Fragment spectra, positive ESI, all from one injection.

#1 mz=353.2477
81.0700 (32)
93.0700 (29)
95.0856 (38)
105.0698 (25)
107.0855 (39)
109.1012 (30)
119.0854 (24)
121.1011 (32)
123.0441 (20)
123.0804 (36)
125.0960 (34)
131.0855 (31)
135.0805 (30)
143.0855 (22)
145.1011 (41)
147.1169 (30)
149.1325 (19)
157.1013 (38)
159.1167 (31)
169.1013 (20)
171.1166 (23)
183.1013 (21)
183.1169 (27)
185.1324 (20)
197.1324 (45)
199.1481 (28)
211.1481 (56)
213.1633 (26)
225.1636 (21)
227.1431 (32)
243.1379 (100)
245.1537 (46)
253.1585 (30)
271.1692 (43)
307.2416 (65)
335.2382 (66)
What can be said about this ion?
Neutral losses: H2O to 335.2382, CH2O2 to 307.2416. Low-mass fragments fit 159.1167 C12H15+, 157.1013 C12H13+, 131.0855 C10H11+, 125.0960 C8H13O+, 123.0804 C8H11O+, 107.0855 C8H11+, 95.0856 C7H11+, 81.0700 C6H9+. RT 4.5 min.

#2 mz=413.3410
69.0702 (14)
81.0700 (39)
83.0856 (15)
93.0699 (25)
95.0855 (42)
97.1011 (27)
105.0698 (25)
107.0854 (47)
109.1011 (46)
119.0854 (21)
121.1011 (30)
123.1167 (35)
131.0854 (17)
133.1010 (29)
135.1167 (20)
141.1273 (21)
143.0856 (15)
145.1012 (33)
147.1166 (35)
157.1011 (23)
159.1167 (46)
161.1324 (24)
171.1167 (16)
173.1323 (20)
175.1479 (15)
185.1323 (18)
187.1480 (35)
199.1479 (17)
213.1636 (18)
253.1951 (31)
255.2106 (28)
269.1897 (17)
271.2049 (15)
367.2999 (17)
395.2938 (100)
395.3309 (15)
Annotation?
Neutral losses: H2O to 395.3309, C2H6O to 367.2999. Tentative composition C28H45O2+. RT 5.1 min.

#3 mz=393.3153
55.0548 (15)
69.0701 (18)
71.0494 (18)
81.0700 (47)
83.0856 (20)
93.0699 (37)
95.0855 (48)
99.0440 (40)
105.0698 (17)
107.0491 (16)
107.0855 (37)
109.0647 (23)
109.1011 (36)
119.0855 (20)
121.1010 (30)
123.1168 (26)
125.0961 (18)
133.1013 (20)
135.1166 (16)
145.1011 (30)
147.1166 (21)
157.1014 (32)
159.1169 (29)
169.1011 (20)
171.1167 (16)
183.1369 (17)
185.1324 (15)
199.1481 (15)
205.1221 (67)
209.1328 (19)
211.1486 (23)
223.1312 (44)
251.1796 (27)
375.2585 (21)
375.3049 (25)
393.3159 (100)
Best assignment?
Neutral losses: H2O to 375.3049. Tentative composition C28H41O+. A better scan would help confirm this. RT 5.2 min.
Candidates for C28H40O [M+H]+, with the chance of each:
C=C(C=CC(C)C1CCC2C3=CC=C4CCCCC4(C)C3CCC21C)C(C)C=O 0.07
CC#CC#CCCC(C)C1CCC2C3CC=C4CC(O)CCC4(C)C3CCC12C 0.03
CCC#CC#CCC(C)C1CCC2C3CC=C4CC(O)CCC4(C)C3CCC12C 0.03
not listed 0.87

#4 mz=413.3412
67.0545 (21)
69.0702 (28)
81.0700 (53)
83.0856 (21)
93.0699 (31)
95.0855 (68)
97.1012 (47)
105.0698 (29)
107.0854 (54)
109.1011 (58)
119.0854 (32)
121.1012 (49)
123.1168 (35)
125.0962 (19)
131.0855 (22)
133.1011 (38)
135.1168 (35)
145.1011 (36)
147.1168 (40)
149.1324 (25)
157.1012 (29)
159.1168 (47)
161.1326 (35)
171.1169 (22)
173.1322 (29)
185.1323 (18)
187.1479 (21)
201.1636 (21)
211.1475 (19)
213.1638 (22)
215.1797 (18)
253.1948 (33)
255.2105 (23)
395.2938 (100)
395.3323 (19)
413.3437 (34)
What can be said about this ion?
Tentative composition C28H45O2+. RT 5.7 min.

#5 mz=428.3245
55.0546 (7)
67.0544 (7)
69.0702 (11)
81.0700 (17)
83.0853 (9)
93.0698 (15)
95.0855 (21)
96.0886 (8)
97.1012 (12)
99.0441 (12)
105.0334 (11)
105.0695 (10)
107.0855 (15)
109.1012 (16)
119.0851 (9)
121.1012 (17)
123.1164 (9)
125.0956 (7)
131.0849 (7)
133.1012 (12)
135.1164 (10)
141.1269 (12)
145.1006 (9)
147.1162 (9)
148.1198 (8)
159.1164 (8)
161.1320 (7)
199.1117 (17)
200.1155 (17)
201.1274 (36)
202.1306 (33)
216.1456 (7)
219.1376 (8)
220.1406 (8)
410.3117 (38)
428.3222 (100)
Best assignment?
Tentative composition C28H43O3+. What was isolated is the M+1 isotope of that ion. RT 5.8 min.

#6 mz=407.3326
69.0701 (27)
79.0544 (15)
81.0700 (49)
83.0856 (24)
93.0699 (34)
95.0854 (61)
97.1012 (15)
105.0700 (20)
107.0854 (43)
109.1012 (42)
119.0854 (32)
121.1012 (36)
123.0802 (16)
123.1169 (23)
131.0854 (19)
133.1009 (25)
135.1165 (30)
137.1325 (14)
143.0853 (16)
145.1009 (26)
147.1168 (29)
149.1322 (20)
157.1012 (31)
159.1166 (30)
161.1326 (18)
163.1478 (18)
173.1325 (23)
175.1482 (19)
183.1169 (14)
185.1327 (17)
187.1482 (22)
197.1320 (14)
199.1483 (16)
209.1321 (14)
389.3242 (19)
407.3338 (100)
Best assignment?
Low-mass fragments fit 159.1166 C12H15+, 157.1012 C12H13+, 119.0854 C9H11+, 109.1012 C8H13+, 107.0854 C8H11+, 95.0854 C7H11+, 93.0699 C7H9+, 81.0700 C6H9+. RT 5.8 min.

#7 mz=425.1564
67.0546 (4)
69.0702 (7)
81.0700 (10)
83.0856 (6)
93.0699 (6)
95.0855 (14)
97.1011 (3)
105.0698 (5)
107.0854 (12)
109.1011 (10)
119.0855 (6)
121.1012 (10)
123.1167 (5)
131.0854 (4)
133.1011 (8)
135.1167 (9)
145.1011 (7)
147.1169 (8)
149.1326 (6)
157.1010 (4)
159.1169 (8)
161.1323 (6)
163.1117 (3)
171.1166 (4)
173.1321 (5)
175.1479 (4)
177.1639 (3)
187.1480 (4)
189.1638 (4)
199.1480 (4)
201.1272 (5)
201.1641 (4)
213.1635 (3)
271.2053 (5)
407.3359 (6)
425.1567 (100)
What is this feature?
Tentative composition C22H26NaO7+. Another ion of the same compound would help confirm this. RT 5.8 min.

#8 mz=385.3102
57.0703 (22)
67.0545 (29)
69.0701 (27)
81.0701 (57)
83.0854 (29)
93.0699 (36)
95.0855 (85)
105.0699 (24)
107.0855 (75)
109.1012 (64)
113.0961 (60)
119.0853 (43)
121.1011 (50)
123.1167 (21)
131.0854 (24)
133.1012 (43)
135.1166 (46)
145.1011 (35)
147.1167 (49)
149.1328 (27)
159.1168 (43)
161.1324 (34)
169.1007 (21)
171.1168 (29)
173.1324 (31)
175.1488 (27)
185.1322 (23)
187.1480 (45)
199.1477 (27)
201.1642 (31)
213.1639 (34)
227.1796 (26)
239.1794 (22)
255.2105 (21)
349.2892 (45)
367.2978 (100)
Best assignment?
Neutral losses: 2 H2O to 349.2892. Low-mass fragments fit 159.1168 C12H15+, 119.0853 C9H11+, 113.0961 C7H13O+, 109.1012 C8H13+, 107.0855 C8H11+, 95.0855 C7H11+, 93.0699 C7H9+, 81.0701 C6H9+. RT 5.9 min.

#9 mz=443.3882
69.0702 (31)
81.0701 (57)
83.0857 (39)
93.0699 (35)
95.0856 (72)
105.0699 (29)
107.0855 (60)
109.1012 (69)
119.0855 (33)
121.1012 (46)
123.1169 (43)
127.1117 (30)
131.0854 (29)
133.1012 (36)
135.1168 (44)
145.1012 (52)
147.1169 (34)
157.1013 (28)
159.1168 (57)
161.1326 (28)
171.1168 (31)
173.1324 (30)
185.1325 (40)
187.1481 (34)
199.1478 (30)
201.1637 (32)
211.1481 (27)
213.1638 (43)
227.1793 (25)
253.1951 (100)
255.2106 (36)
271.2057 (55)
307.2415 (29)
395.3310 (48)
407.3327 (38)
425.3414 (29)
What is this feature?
C30H51O2+; most likely C30H50O2 as [M+H]+. No structure assigned. RT 6.0 min.

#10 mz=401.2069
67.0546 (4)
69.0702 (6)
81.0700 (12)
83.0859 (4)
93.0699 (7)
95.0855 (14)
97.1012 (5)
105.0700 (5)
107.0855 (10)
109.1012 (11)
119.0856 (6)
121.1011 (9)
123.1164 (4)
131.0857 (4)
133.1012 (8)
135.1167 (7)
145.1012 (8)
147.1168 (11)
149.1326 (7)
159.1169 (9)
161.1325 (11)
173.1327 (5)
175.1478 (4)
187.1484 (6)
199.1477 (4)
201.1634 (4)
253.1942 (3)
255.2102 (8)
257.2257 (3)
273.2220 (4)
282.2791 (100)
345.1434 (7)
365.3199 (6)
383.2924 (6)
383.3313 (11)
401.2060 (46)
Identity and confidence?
Low-mass fragments fit 161.1325 C12H17+, 159.1169 C12H15+, 149.1326 C11H17+, 109.1012 C8H13+, 107.0855 C8H11+, 95.0855 C7H11+, 93.0699 C7H9+, 81.0700 C6H9+. RT 6.2 min.

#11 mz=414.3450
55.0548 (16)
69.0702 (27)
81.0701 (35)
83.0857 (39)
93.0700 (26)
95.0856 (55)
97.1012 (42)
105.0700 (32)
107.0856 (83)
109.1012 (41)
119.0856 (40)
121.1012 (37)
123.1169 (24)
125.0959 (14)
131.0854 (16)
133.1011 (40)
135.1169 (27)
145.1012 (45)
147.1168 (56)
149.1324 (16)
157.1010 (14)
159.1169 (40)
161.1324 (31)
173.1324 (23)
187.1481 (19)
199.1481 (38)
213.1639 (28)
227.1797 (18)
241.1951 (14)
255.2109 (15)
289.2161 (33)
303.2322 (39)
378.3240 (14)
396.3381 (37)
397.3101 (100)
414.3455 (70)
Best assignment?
Neutral losses: 2 H2O to 378.3240. Low-mass fragments fit 159.1169 C12H15+, 119.0856 C9H11+, 109.1012 C8H13+, 107.0856 C8H11+, 97.1012 C7H13+, 95.0856 C7H11+, 83.0857 C6H11+, 81.0701 C6H9+. RT 6.2 min.

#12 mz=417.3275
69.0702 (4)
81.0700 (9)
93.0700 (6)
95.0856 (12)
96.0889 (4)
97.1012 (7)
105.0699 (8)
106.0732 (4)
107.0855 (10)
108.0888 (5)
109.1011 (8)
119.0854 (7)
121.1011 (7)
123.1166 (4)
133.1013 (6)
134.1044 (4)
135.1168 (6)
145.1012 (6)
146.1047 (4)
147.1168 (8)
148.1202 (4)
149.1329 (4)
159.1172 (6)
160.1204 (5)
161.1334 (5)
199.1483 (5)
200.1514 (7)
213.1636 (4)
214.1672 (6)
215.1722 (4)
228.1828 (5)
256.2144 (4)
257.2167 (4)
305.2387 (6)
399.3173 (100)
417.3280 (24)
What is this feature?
Neutral losses: H2O to 399.3173. Low-mass fragments fit 119.0854 C9H11+, 109.1011 C8H13+, 107.0855 C8H11+, 105.0699 C8H9+, 97.1012 C7H13+, 95.0856 C7H11+, 93.0700 C7H9+, 81.0700 C6H9+. RT 6.5 min.

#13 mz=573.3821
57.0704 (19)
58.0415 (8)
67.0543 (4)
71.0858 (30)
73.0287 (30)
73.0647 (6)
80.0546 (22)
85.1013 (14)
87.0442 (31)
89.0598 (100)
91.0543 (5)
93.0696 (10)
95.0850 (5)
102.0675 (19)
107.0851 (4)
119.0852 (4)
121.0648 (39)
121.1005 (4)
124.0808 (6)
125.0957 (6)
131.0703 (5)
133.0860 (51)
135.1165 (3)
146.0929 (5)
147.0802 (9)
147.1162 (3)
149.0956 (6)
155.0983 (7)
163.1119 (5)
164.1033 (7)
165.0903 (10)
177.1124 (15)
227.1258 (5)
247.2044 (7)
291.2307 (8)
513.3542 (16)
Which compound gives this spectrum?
Tentative composition C31H57O7S+. RT 6.7 min.

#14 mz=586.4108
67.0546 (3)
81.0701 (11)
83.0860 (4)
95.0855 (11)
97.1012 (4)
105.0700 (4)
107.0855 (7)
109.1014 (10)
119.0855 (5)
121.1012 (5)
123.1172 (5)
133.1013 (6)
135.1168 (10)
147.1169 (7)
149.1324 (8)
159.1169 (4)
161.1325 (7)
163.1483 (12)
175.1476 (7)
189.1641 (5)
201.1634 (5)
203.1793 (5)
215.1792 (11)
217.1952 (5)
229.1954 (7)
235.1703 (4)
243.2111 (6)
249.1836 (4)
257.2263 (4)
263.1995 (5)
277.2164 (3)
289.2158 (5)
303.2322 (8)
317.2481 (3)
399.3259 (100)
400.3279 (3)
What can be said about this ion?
Tentative composition C35H56NO6+. RT 7.6 min.

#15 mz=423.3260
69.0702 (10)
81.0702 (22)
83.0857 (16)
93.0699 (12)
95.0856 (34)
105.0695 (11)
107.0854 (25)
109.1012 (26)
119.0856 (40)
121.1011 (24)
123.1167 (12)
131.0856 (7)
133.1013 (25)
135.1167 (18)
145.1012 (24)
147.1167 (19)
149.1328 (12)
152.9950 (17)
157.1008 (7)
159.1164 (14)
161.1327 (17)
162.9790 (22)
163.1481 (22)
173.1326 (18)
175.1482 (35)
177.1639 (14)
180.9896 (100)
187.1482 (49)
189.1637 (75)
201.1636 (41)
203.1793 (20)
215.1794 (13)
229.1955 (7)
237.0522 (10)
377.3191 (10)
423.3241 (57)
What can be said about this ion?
Ion formula C29H43O2+; adduct and structure open. Likely class: Prenol lipids. RT 7.7 min.

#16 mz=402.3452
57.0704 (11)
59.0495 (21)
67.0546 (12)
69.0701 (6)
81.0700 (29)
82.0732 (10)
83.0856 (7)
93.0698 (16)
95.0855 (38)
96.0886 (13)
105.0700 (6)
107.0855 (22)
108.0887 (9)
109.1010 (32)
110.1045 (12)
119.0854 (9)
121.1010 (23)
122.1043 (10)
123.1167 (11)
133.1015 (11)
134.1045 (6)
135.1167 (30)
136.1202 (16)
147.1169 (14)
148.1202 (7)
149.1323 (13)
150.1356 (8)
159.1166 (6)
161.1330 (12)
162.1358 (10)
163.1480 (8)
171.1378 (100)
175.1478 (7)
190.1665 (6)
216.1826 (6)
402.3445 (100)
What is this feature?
C27H45O2+; most likely C27H44O2 as [M+H]+. No structure assigned. Likely class: Steroids and steroid derivatives. What was isolated is the M+1 isotope of that ion. RT 8.0 min.

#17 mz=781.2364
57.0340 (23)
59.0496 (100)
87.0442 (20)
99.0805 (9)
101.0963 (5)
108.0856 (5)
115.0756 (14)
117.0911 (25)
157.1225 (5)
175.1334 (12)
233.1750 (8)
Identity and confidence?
Low-mass fragments fit 157.1225 C9H17O2+, 117.0911 C6H13O2+, 115.0756 C6H11O2+, 101.0963 C6H13O+, 99.0805 C6H11O+, 87.0442 C4H7O2+, 59.0496 C3H7O+. RT 9.3 min.

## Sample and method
Source given for the study: environmental samples
Mass spectrometer: Q Exactive
Study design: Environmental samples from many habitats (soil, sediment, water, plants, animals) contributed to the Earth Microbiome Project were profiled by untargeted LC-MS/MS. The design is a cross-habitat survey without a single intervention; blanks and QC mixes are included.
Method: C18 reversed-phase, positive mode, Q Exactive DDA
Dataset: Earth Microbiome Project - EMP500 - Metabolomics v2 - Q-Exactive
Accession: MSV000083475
